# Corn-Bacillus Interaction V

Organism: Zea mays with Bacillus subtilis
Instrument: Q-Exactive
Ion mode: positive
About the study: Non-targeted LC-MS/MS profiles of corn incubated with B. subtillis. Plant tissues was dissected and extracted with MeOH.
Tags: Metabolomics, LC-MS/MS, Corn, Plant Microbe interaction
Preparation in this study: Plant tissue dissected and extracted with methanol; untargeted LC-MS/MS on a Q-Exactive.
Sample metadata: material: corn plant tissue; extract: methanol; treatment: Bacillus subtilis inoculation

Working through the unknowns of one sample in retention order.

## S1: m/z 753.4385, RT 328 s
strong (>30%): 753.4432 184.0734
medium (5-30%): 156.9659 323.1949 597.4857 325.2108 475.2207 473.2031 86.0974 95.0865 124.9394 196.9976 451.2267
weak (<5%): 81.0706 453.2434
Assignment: Small ions: 95.0865 C7H11+, 86.0974 C5H12N+, 81.0706 C6H9+.

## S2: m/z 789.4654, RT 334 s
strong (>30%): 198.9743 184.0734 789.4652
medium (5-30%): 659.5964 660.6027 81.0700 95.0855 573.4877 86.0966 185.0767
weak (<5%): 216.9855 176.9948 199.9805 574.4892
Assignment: Small ions: 95.0855 C7H11+, 86.0966 C5H12N+, 81.0700 C6H9+.

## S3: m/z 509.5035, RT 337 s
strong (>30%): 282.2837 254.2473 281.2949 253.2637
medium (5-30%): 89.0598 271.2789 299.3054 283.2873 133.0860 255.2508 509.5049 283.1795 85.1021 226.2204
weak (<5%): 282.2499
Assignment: The ion is C32H65N2O2+.
Peak assignments: 509.5049 C32H65N2O2+ (precursor) | 299.3054 C18H39N2O+ | 281.2949 C18H37N2+ | 254.2473 C16H32NO+ | 253.2637 C16H33N2+ | 85.1021 C6H13+

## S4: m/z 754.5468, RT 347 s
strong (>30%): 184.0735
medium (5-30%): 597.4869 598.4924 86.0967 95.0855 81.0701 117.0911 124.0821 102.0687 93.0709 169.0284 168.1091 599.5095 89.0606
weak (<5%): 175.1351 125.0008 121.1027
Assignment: Small ions: 95.0855 C7H11+, 93.0709 C7H9+, 89.0606 C4H9O2+, 86.0967 C5H12N+, 81.0701 C6H9+.

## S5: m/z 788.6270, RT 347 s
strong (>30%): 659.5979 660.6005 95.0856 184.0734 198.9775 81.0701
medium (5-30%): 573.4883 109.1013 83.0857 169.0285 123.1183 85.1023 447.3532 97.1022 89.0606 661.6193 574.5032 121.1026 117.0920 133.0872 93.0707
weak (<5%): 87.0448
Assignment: Small ions: 117.0920 C6H13O2+, 109.1013 C8H13+, 95.0856 C7H11+, 93.0707 C7H9+, 89.0606 C4H9O2+, 83.0857 C6H11+, 81.0701 C6H9+.

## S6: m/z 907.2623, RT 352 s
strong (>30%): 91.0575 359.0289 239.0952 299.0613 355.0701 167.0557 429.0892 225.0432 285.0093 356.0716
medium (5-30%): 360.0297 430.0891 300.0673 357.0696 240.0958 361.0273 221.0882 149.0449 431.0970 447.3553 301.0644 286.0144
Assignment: Reads as siloxane background ion.

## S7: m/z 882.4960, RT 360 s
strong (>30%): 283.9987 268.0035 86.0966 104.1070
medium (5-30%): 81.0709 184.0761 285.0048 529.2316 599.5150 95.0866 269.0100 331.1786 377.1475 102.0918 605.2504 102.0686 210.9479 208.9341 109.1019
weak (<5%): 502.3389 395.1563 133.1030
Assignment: Small ions: 109.1019 C8H13+, 104.1070 C5H14NO+, 102.0918 C5H12NO+, 86.0966 C5H12N+, 81.0709 C6H9+. Possible markers: 104.1070 (choline).

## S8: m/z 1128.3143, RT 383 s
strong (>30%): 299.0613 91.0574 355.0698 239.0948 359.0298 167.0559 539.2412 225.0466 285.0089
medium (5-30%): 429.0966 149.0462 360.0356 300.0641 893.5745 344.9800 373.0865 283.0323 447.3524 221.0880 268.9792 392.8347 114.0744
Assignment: Reads as siloxane background ion.

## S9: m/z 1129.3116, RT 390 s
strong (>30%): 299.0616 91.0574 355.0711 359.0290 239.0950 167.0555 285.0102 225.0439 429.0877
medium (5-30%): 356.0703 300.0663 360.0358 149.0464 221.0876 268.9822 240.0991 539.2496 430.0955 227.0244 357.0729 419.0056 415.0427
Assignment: Reads as siloxane background ion.

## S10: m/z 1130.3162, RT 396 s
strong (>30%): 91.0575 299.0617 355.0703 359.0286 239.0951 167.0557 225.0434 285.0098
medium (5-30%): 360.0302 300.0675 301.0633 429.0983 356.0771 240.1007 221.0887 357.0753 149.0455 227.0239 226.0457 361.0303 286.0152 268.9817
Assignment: Reads as siloxane background ion.
